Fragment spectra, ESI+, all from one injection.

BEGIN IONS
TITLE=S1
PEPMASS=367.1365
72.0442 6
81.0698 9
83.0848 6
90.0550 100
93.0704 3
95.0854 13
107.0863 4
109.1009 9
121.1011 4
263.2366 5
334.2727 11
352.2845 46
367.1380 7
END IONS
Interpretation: Small ions: 109.1009 C8H13+, 95.0854 C7H11+, 90.0550 C3H8NO2+, 83.0848 C6H11+, 81.0698 C6H9+, 72.0442 C3H6NO+. Formula: undetermined. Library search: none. Retention 10.7 min.

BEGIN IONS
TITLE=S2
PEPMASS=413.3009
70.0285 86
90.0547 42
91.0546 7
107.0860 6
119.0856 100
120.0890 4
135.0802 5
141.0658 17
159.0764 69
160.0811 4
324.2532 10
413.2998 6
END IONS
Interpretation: Small ions: 119.0856 C9H11+, 107.0860 C8H11+, 91.0546 C7H7+, 90.0547 C3H8NO2+, 70.0285 C3H4NO+. Candidate ion formulas, none certain: C22H41N2O5+, score 0.42. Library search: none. Retention 10.9 min.

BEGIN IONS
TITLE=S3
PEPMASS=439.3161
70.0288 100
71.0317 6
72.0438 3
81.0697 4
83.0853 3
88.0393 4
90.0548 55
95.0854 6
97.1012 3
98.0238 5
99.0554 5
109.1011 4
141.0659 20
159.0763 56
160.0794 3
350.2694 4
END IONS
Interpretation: Ion formula probably C24H43N2O5+. Retention 11.4 min.
Fragment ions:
- m/z 70.0288 C3H4NO+
- m/z 81.0697 C6H9+
- m/z 88.0393 C3H6NO2+
- m/z 90.0548 C3H8NO2+
- m/z 95.0854 C7H11+
- m/z 98.0238 C4H4NO2+
- m/z 99.0554 C4H7N2O+
- m/z 141.0659 C6H9N2O2+
- m/z 159.0763 C6H11N2O3+

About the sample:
Organism: Burkholderia cenocepacia
Instrument: impact II
Method: positive mode, impact II
Extract: ethyl acetate
Strain: J2315
Medium: M9 minimal medium
Data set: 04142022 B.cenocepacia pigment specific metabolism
